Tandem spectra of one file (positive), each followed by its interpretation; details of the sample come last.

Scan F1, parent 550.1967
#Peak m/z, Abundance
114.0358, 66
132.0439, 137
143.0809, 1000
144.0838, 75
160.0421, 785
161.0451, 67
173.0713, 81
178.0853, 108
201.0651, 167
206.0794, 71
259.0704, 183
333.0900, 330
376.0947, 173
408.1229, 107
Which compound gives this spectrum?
[M+H]+ of C24H31N5O8S; a weak lead is CCN1CCN(C(=O)NC(C(=O)NC(C(=O)OC)C2NC(C(=O)O)C(C)(C)S2)c2ccccc2)C(=O)C1=O or something close to it. Class: Carboxylic acids and derivatives. Observed at 252 s.
Peak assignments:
- 114.0358 C5H8NS+
- 132.0439 C8H6NO+
- 143.0809 C6H11N2O2+
- 160.0421 C6H10NO2S+
- 173.0713 C10H9N2O+
- 178.0853 C10H12NO2+
- 206.0794 C11H12NO3+
Possible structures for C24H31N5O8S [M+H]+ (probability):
- CCN1CCN(C(=O)NC(C(=O)NC(C(=O)OC)C2NC(C(=O)O)C(C)(C)S2)c2ccccc2)C(=O)C1=O: 0.64
- other: 0.36

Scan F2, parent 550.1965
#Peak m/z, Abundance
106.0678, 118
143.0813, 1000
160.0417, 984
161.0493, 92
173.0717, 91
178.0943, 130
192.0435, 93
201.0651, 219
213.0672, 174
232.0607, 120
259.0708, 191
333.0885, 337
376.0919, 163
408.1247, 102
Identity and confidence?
[M+H]+ of C24H31N5O8S; a weak lead is CCN1CCN(C(=O)NC(C(=O)NC(C(=O)OC)C2NC(C(=O)O)C(C)(C)S2)c2ccccc2)C(=O)C1=O or something close to it. Class: Carboxylic acids and derivatives. Observed at 251 s.
Peak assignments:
- 106.0678 C4H12NS+
- 143.0813 C6H11N2O2+
- 160.0417 C6H10NO2S+
- 161.0493 C4H9N4OS+
Possible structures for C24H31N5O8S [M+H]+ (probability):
- CCN1CCN(C(=O)NC(C(=O)NC(C(=O)OC)C2NC(C(=O)O)C(C)(C)S2)c2ccccc2)C(=O)C1=O: 0.62
- other: 0.38

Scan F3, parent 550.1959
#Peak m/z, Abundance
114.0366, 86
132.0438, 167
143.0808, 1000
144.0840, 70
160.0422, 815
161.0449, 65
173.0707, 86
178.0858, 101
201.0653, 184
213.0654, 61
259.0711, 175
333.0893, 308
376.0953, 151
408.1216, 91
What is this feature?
[M+H]+ of C24H31N5O8S; a weak lead is CCN1CCN(C(=O)NC(C(=O)NC(C(=O)OC)C2NC(C(=O)O)C(C)(C)S2)c2ccccc2)C(=O)C1=O or something close to it. Class: Carboxylic acids and derivatives. Observed at 254 s.
Peak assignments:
- 114.0366 C5H8NS+
- 132.0438 C8H6NO+
- 143.0808 C6H11N2O2+
- 160.0422 C6H10NO2S+
- 173.0707 C10H9N2O+
- 178.0858 C10H12NO2+
- 333.0893 C16H17N2O4S+
Possible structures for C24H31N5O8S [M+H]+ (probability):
- CCN1CCN(C(=O)NC(C(=O)NC(C(=O)OC)C2NC(C(=O)O)C(C)(C)S2)c2ccccc2)C(=O)C1=O: 0.64
- other: 0.36

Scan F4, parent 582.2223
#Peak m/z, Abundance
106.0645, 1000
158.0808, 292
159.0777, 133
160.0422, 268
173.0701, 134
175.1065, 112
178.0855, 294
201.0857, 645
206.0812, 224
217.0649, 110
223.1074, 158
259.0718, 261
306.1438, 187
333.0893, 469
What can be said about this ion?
Tentative composition C25H36N5O9S+. Observed at 255 s.
Peak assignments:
- 106.0645 C7H8N+
- 158.0808 C7H12NO3+
- 160.0422 C6H10NO2S+
- 173.0701 C10H9N2O+
- 175.1065 C7H15N2O3+
- 178.0855 C10H12NO2+
- 201.0857 C8H13N2O4+
- 206.0812 C11H12NO3+
- 223.1074 C11H15N2O3+

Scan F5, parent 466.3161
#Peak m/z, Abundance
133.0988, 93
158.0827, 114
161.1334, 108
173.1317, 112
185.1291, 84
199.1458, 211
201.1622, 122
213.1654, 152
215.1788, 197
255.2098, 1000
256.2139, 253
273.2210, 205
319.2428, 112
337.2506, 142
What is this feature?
Composition C26H44NO6+; not identified further. Class: Steroids and steroid derivatives. A better scan would help confirm this. Observed at 288 s.
Peak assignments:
- 161.1334 C12H17+
- 173.1317 C13H17+
- 199.1458 C15H19+
- 201.1622 C15H21+
- 213.1654 C16H21+
- 215.1788 C16H23+
- 255.2098 C19H27+
- 273.2210 C19H29O+
- 319.2428 C24H31+
- 337.2506 C24H33O+

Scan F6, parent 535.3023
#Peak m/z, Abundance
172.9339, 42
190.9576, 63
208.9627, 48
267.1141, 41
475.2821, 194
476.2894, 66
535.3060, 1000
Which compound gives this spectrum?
Tentative composition C31H44NaO6+. Observed at 266 s.

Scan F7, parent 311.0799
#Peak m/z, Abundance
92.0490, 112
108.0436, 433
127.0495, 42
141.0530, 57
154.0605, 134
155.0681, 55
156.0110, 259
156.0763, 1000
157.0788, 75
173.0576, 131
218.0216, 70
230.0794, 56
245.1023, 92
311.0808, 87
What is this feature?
Likely Sulfadimethoxine, COc1cc(NS(=O)(=O)c2ccc(N)cc2)nc(OC)n1 (C12H14N4O4S, [M+H]+). Class: Benzene and substituted derivatives. Observed at 229 s.
Peak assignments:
- 92.0490 C6H6N+ (*c1ccc(N)cc1)
- 108.0436 C6H6NO+
- 127.0495 C5H7N2O2+
- 141.0530 C7H9O3+
- 154.0605 C6H8N3O2+ (*Nc1cc(OC)nc(OC)n1)
- 156.0110 C6H6NO2S+ (*S(=O)(=O)c1ccc(N)cc1)
- 156.0763 C6H10N3O2+ (*Nc1cc(OC)nc(OC)n1)
- 218.0216 C6H8N3O4S+ (*S(=O)(=O)Nc1cc(OC)nc(OC)n1)
- 245.1023 C12H13N4O2+ (H2O2S lost)
- 311.0808 C12H15N4O4S+ (precursor)
Possible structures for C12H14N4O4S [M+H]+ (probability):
- Sulfadimethoxine, COc1cc(NS(=O)(=O)c2ccc(N)cc2)nc(OC)n1: 0.79
- sulphamoprine, COc1cc(OC)nc(NS(=O)(=O)c2ccc(N)cc2)n1: 0.09
- Sulfadoxine, COc1ncnc(NS(=O)(=O)c2ccc(N)cc2)c1OC: 0.05
- other: 0.07

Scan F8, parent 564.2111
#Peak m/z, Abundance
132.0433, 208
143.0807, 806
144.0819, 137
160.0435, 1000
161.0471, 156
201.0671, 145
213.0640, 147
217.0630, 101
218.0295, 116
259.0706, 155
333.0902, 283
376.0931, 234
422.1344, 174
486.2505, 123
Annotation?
Likely formula C25H33N5O8S ([M+H]+, ion C25H34N5O8S+). Observed at 270 s.
Peak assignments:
- 132.0433 C8H6NO+
- 143.0807 C6H11N2O2+
- 160.0435 C6H10NO2S+
- 333.0902 C16H17N2O4S+
Possible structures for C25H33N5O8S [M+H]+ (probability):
- CCOC(=O)C(NC(=O)C(NC(=O)N1CCN(CC)C(=O)C1=O)c1ccccc1)C1NC(C(=O)O)C(C)(C)S1 (in silico): 0.22
- other: 0.78

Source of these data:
Organism: Homo sapiens
MS platform: maXis
Material: plasma
Title: S aureus infection biomarkers
Tags: GNPS, Metabolomics, plasma, human
Repository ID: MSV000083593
